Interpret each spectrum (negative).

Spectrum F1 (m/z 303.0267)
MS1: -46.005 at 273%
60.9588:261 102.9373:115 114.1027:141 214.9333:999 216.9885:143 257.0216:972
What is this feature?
Reads as inorganic or metal-containing ion. Observed at 18.5 min.

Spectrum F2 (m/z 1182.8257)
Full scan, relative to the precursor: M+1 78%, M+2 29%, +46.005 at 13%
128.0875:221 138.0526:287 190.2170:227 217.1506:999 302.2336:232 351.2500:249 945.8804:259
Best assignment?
Ion formula probably C62H108N11O11-. This ion alone may not settle the call. Observed at 18.5 min.

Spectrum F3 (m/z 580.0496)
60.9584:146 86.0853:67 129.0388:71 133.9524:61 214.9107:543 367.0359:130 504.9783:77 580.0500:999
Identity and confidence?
Reads as inorganic or metal-containing ion. A better scan would help confirm this. Observed at 18.5 min.

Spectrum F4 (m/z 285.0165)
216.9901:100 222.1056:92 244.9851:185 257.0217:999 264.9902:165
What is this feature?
Neutral losses: CO to 257.0217. Formula candidates: C14H9N2OS2- (score 0.69, explains 88%). Top candidate: [M-H]- of C14H10N2OS2. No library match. Observed at 18.6 min.

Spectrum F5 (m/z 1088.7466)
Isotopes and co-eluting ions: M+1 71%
155.0816:852[C5H9N5O-•] 186.1230:549 197.1297:999[C10H17N2O2-] 256.2020:429[C9H22N9-] 279.2739:425 300.8249:518 302.1936:963[C22H24N-] 504.9764:422 508.3546:419 870.7785:528 893.6198:729[C44H81N10O9- (loss of C11H17NO2)] 1088.7365:601[precursor]
Best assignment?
Likely formula C55H99N11O11 ([M-H]-, ion C55H98N11O11-). Observed at 18.6 min.
Structure candidates for C55H99N11O11 [M-H]-, most likely first: CCC1NC(=O)CN(C)C(=O)C(C(C)C)N(C)C(=O)C(CC(C)C)N(C)C(=O)C(CC(C)C)N(C)C(=O)C(C)NC(=O)C(C)NC(=O)C(CC(C)C)N(C)C(=O)C(C(C)C)NC(=O)C(CC(C)C)N(C)C(=O)CN(C)C1=O (0.16); other (0.84)

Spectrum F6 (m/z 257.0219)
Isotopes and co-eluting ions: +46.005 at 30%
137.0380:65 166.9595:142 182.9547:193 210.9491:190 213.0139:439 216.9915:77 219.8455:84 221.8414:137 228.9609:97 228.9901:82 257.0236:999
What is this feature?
Probably not a sample metabolite as such: nickel adduct ion, NiC6H16N2O3Cl-. Observed at 18.4 min.

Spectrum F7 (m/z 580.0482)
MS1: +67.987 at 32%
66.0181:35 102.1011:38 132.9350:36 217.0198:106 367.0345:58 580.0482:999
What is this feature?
Reads as inorganic or metal-containing ion. A better scan would help confirm this. Observed at 19.0 min.

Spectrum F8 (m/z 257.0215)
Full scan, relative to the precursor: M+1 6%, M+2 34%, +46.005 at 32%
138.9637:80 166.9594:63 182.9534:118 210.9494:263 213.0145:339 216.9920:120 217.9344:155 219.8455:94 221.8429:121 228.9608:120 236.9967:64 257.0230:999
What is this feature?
Probably not a sample metabolite as such: nickel adduct ion, NiC6H16N2O3Cl-. Observed at 19.0 min.

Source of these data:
Organism or sample type: Mus musculus
Instrument: Thermo Q Exactive HF-X Orbitrap
Study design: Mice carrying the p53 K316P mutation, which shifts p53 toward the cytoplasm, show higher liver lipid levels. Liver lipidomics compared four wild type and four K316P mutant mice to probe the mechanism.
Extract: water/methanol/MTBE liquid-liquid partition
Genotype: wild type
Material: liver
Strain: C57BL/6J
Method: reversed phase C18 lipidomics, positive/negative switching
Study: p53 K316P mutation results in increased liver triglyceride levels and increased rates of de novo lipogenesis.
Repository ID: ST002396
